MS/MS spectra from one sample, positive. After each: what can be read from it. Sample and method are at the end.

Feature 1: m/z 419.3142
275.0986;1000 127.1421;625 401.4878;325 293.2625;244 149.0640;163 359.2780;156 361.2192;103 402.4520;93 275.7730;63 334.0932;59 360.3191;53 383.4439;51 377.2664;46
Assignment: Ion formula probably C26H43O4+. Some main peaks are unassigned, so the spectrum may be mixed. Eluted at 83.4 min.

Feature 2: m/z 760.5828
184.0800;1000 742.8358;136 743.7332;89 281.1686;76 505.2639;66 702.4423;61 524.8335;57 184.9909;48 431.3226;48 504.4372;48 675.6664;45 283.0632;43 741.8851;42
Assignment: Composition C42H83NO8P+; not identified further. Eluted at 83.5 min.

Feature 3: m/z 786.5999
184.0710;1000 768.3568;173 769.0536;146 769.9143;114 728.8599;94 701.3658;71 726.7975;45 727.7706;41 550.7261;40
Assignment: Ion formula probably C44H85NO8P+. Eluted at 83.6 min.

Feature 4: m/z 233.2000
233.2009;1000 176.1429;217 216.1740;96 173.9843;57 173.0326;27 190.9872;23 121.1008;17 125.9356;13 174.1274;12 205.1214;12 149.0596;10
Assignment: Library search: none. Formula candidates: C15H25N2+, score 0.86. The first would be C15H24N2 as [M+H]+. Assuming C15H25N2+: main product ions: 216.1740 C15H22N+, 176.1429 C12H18N+, 174.1274 C12H16N+, 121.1008 C9H13+. Neutral losses: NH3 to 216.1740. Eluted at 83.7 min.

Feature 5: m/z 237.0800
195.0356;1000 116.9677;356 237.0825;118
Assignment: Probably not a sample metabolite as such: calcium adduct ion, CaC8H21O3S+. Eluted at 83.8 min.

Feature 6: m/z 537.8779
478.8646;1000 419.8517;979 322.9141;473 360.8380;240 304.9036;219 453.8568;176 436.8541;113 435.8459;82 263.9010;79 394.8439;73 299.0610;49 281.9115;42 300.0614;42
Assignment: Reads as inorganic or metal-containing ion. Eluted at 83.8 min.

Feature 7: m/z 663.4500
551.3275;1000(C34H48O4P+ (loss of C8H16)) 495.2645;694(C30H40O4P+ (loss of C12H24)) 607.3899;531(C38H56O4P+ (loss of C4H8)) 663.4540;128(C42H64O4P+ (precursor)) 439.2021;46(C26H32O4P+)
Assignment: Likely Tris(2,4-di-tert-butylphenyl)phosphate, CC(C)(C)c1ccc(OP(=O)(Oc2ccc(C(C)(C)C)cc2C(C)(C)C)Oc2ccc(C(C)(C)C)cc2C(C)(C)C)c(C(C)(C)C)c1 (C42H63O4P, [M+H]+). Eluted at 83.8 min.
Candidates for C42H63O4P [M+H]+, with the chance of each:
  Tris(2,4-di-tert-butylphenyl)phosphate, CC(C)(C)c1ccc(OP(=O)(Oc2ccc(C(C)(C)C)cc2C(C)(C)C)Oc2ccc(C(C)(C)C)cc2C(C)(C)C)c(C(C)(C)C)c1 (80%)
  tris(3,5-ditert-butylphenyl) phosphate, CC(C)(C)c1cc(OP(=O)(Oc2cc(C(C)(C)C)cc(C(C)(C)C)c2)Oc2cc(C(C)(C)C)cc(C(C)(C)C)c2)cc(C(C)(C)C)c1 (4%)
  none of these (16%)

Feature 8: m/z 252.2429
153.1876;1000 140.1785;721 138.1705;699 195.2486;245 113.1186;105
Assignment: Composition C15H30N3+; not identified further. A better scan would help confirm this. Some main peaks are unassigned, so the spectrum may be mixed. Eluted at 83.9 min.

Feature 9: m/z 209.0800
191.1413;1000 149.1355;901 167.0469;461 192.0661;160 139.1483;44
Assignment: Composition C11H13O4+; not identified further. A better scan would help confirm this. Some main peaks are unassigned, so the spectrum may be mixed. Eluted at 83.9 min.

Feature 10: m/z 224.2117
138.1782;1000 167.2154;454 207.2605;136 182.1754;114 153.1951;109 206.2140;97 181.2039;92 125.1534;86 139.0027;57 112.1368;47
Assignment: Composition C13H26N3+; not identified further. A better scan would help confirm this. Some main peaks are unassigned, so the spectrum may be mixed. Eluted at 84.2 min.

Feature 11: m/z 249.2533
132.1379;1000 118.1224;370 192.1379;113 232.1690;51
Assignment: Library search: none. Formula: undetermined. Low-mass fragments fit 132.1379 C7H18NO+, 118.1224 C6H16NO+. Eluted at 84.2 min.

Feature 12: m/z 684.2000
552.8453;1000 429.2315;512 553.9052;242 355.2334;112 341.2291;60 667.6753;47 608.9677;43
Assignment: Reads as siloxane background ion. A better scan would help confirm this. Eluted at 84.3 min.

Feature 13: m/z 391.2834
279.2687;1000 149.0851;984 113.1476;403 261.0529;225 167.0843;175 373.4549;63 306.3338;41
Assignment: Ion formula probably C24H39O4+. A better scan would help confirm this. Some main peaks are unassigned, so the spectrum may be mixed. Eluted at 84.3 min.

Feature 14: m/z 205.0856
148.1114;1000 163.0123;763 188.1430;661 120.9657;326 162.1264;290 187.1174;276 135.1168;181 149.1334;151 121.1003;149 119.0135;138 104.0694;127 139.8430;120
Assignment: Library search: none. Formula: undetermined. Eluted at 84.3 min.

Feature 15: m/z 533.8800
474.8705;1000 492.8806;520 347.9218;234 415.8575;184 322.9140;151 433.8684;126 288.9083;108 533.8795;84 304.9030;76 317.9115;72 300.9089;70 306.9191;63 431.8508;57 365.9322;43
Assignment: Reads as inorganic or metal-containing ion. Eluted at 84.4 min.

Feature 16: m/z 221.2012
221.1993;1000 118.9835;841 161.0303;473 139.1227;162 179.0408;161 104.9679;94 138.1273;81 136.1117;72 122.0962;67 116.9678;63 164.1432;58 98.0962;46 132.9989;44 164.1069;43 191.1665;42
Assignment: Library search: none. Formula: undetermined. Low-mass fragments fit 164.1432 C11H18N+, 139.1227 C8H15N2+, 138.1273 C9H16N+, 136.1117 C9H14N+, 122.0962 C8H12N+, 98.0962 C6H12N+. Eluted at 84.5 min.

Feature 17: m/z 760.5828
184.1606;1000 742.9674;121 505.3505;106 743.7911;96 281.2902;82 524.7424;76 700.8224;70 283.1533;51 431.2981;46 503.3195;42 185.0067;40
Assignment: Ion formula probably C42H83NO8P+. A better scan would help confirm this. Some main peaks are unassigned, so the spectrum may be mixed. Eluted at 84.6 min.

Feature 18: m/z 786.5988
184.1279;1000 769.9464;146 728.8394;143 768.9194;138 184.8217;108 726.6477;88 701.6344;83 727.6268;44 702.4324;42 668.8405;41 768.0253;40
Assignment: Ion formula probably C44H85NO8P+. Some main peaks are unassigned, so the spectrum may be mixed. Eluted at 84.6 min.

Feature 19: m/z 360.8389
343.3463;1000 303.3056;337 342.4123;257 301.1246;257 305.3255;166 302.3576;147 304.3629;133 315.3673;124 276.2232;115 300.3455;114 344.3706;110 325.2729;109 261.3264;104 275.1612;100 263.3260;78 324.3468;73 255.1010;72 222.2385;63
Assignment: Reads as inorganic or metal-containing ion. A better scan would help confirm this. Eluted at 84.7 min.

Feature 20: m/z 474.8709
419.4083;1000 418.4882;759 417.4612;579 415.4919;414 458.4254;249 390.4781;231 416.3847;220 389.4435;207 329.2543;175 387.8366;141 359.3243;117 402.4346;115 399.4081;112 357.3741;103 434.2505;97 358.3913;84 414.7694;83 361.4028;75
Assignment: Reads as inorganic or metal-containing ion. A better scan would help confirm this. Eluted at 84.8 min.

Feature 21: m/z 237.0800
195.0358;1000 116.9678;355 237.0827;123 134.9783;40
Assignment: Probably not a sample metabolite as such: calcium adduct ion, CaC8H21O3S+. Eluted at 84.8 min.

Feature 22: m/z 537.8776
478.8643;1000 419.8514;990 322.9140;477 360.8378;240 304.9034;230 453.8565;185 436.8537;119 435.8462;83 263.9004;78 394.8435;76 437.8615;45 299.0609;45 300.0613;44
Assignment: Reads as inorganic or metal-containing ion. Eluted at 84.8 min.

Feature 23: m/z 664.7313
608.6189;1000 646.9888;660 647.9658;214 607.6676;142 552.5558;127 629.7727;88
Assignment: Reads as inorganic or metal-containing ion. Eluted at 84.9 min.

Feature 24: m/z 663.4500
551.3271;1000(C34H48O4P+ (loss of C8H16)) 495.2641;759(C30H40O4P+ (loss of C12H24)) 607.3893;537(C38H56O4P+ (loss of C4H8)) 663.4564;121(C42H64O4P+ (precursor)) 439.2022;54(C26H32O4P+)
Assignment: Likely Tris(2,4-di-tert-butylphenyl)phosphate, CC(C)(C)c1ccc(OP(=O)(Oc2ccc(C(C)(C)C)cc2C(C)(C)C)Oc2ccc(C(C)(C)C)cc2C(C)(C)C)c(C(C)(C)C)c1 (C42H63O4P, [M+H]+). Likely class: Organic phosphoric acids and derivatives. Eluted at 84.9 min.
Candidates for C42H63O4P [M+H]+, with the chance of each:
  Tris(2,4-di-tert-butylphenyl)phosphate, CC(C)(C)c1ccc(OP(=O)(Oc2ccc(C(C)(C)C)cc2C(C)(C)C)Oc2ccc(C(C)(C)C)cc2C(C)(C)C)c(C(C)(C)C)c1 (80%)
  tris(3,5-ditert-butylphenyl) phosphate, CC(C)(C)c1cc(OP(=O)(Oc2cc(C(C)(C)C)cc(C(C)(C)C)c2)Oc2cc(C(C)(C)C)cc(C(C)(C)C)c2)cc(C(C)(C)C)c1 (4%)
  none of these (16%)

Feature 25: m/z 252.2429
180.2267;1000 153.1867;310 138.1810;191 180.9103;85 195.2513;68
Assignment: Composition C15H30N3+; not identified further. A better scan would help confirm this. Some main peaks are unassigned, so the spectrum may be mixed. Eluted at 85.0 min.

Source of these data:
Species: Homo sapiens
Instrument: LTQ Orbitrap Velos
Study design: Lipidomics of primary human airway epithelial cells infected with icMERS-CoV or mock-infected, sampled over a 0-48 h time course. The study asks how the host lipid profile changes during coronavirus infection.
Treatment: icMERS-CoV infection
Material: primary human airway epithelial cells
Time: 12 h
Method: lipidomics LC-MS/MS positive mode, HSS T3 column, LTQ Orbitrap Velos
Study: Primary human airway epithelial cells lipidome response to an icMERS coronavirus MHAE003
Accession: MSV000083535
